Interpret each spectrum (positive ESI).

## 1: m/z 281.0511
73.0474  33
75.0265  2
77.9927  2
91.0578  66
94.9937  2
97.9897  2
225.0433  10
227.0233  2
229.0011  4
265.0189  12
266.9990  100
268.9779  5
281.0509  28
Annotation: Likely siloxane background ion. Retention time: 1.5 min.

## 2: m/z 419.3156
57.0706  56 C4H9+
71.0862  100 C5H11+
73.0714  5
85.1016  47 C6H13+
149.0236  84 C8H5O3+
167.0320  4
218.8240  22
218.8547  9
222.0625  10
222.0829  8
222.1051  5
303.3177  5
Annotation: Ion C26H43O4+, likely [M+H]+ of C26H42O4; structure open. Likely class: Benzene and substituted derivatives. Retention time: 1.6 min.
Chance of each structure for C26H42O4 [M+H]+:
Diisononyl phthalate, CC(C)CCCCCCOC(=O)c1ccccc1C(=O)OCCCCCCC(C)C (0.30)
Bis(3,5,5-trimethylhexyl) phthalate, CC(CCOC(=O)c1ccccc1C(=O)OCCC(C)CC(C)(C)C)CC(C)(C)C (0.05)
bis(2,4-dimethylheptyl) benzene-1,2-dicarboxylate, CCCC(C)CC(C)COC(=O)c1ccccc1C(=O)OCC(C)CC(C)CCC (0.03)
other (0.62)

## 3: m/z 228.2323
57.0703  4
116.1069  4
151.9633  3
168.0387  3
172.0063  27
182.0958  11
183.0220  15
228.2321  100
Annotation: The ion is C14H30NO+. A better scan would help confirm this. Retention time: 1.6 min.

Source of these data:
The study covers: Botrytis cinerea, Bacillus subtilis
MS platform: Q Exactive HF
Preparation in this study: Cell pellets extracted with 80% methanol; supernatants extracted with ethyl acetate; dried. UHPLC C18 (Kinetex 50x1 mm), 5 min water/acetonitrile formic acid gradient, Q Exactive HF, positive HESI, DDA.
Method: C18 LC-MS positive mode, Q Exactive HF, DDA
Dataset: Botrytis-Bacillus - Interaction
